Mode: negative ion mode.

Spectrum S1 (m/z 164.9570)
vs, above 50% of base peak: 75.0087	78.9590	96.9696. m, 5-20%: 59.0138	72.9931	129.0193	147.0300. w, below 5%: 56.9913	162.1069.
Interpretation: Unknown. The spectrum may be mixed. tR 8.4 min. Energy setting: 57.

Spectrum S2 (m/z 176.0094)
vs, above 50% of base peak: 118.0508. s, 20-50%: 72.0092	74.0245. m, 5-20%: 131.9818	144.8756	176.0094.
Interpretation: Not annotated. tR 8.2 min. Energy setting: 57.

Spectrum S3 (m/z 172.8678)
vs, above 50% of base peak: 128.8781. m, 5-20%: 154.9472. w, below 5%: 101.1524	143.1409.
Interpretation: Reads as inorganic or metal-containing ion. This scan alone may not settle the call. tR 8.2 min. Energy setting: 57.

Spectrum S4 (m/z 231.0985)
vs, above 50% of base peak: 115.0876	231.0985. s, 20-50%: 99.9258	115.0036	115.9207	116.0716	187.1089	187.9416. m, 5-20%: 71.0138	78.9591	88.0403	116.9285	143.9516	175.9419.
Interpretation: Likely H-val-asp-oh, CC(C)C(N)C(=O)NC(CC(=O)O)C(=O)O or a close isomer (C9H16N2O5, [M-H]-). Class: Carboxylic acids and derivatives. tR 8.4 min. Energy setting: 57.
Possible structures for C9H16N2O5 [M-H]- (probability): H-val-asp-oh, CC(C)C(N)C(=O)NC(CC(=O)O)C(=O)O, p=0.72; something else, p=0.28
Annotated peaks: m/z 231.0985 C9H15N2O5- precursor; m/z 187.1089 C8H15N2O3- loss of CO2; m/z 116.0716 C5H10NO2-; m/z 115.0876 C5H11N2O-; m/z 115.0036 C4H3O4-; m/z 88.0403 C3H6NO2-; m/z 71.0138 C3H3O2-

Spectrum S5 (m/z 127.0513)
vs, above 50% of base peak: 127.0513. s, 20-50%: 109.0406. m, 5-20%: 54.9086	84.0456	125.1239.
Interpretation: C5H7N2O2-; most likely C5H8N2O2 as [M-H]-. No structure assigned. The spectrum may be mixed. tR 8.6 min. Energy setting: 57.
Possible structures for C5H8N2O2 [M-H]- (probability): Pyroglutamic acid amide, NC(=O)C1CCC(=O)N1, p=0.07; 2-methylbut-2-enediamide, CC(=CC(N)=O)C(N)=O, p=0.05; something else, p=0.88
Annotated peaks: m/z 127.0513 C5H7N2O2- precursor; m/z 109.0406 C5H5N2O- loss of H2O; m/z 84.0456 C4H6NO- loss of HNCO

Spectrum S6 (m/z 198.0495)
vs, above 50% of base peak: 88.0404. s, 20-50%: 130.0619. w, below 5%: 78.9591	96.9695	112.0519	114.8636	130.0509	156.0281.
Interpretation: C5H9N3NaO4-; most likely C4H9N3O2 as [M-H+HCOONa]-. No structure assigned. Another ion of the same compound would help confirm this. tR 8.1 min. Energy setting: 57.
Annotated peaks: m/z 130.0619 C4H8N3O2- loss of CHNaO2; m/z 130.0509 C5H8NO3- loss of HN2NaO; m/z 88.0404 C3H6NO2-

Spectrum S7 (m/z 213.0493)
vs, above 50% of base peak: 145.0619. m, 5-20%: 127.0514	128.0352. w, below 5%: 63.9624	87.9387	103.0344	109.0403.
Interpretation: [M-H+HCOONa]- of C5H10N2O3; a weak lead is Glutamine, NC(=O)CCC(N)C(=O)O or something close to it. Another ion of the same compound would help confirm this. tR 8.6 min. Energy setting: 57.
Annotated peaks: m/z 145.0619 C5H9N2O3- loss of CHNaO2; m/z 128.0352 C5H6NO3- loss of CH4NNaO2; m/z 127.0514 C5H7N2O2- loss of CH3NaO3; m/z 109.0403 C5H5N2O-

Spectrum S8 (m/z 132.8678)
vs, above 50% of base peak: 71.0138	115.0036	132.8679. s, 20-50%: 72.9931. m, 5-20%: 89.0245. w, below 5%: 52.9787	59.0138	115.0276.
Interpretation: No confident match or formula. The spectrum may be mixed. tR 8.1 min. Energy setting: 57.

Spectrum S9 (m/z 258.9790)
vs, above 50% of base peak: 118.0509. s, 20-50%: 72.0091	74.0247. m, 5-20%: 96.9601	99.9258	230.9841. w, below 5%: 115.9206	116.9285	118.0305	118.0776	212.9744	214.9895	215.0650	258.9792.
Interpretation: Unassigned. The spectrum may be mixed. tR 8.3 min. Energy setting: 57.

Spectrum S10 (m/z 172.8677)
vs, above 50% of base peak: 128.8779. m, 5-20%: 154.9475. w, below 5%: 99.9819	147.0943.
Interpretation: Reads as inorganic or metal-containing ion. tR 8.5 min. Energy setting: 57.

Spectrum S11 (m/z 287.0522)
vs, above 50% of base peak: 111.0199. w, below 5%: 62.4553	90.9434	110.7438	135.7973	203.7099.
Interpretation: Ion formula probably C10H11N2O8-. This scan alone may not settle the call. tR 8.1 min. Energy setting: 57.
Annotated peaks: m/z 111.0199 C4H3N2O2-

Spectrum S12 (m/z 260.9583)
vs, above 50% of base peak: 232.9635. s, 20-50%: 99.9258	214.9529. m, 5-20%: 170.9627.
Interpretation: Reads as inorganic or metal-containing ion. tR 8.4 min. Energy setting: 57.

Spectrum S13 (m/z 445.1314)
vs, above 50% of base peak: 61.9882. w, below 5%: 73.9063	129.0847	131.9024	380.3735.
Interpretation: Tentative formulas, best first: C14H25N2O14-, score 0.42. tR 8.4 min. Energy setting: 57.

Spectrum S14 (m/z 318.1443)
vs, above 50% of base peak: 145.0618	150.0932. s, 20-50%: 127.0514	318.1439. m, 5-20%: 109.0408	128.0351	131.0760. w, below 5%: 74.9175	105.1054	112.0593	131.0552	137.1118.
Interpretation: Unassigned. tR 8.6 min. Energy setting: 57.

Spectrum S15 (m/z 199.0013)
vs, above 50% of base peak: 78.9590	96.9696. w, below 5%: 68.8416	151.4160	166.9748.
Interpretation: C4H8O7P-; most likely C4H9O7P as [M-H]-. No structure assigned. tR 8.0 min. Energy setting: 57.
Possible structures for C4H9O7P [M-H]- (probability): COC(=O)C(O)COP(=O)(O)O (in silico), p=0.11; Erythrose 4-phosphate, O=CC(O)C(O)COP(=O)(O)O, p=0.10; COC(COP(=O)(O)O)C(=O)O (in silico), p=0.05; something else, p=0.74
Annotated peaks: m/z 96.9696 H2O4P-; m/z 78.9590 O3P-

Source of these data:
Organism or sample type: Homo sapiens; Rickettsia parkeri
MS platform: Thermo Q Exactive HF hybrid Orbitrap
Preparation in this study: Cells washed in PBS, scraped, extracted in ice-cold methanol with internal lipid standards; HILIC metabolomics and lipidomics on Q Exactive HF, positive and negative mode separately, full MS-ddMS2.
This injection: treatment: Rickettsia parkeri infection; time: 4 days; strain: A549; material: A549 cells; genotype: Rickettsia parkeri & human
Project: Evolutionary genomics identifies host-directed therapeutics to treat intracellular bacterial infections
